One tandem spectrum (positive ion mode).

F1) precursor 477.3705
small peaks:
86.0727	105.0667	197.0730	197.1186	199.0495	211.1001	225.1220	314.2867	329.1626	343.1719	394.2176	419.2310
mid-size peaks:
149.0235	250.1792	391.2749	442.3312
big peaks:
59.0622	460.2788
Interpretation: Losses from the precursor: H2O + NH3 to 442.3312. Observed at 387 s.

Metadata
Species: Mus musculus
Sample metadata: run type: standard; method: QTOF positive mode; material: lipid standards
Title: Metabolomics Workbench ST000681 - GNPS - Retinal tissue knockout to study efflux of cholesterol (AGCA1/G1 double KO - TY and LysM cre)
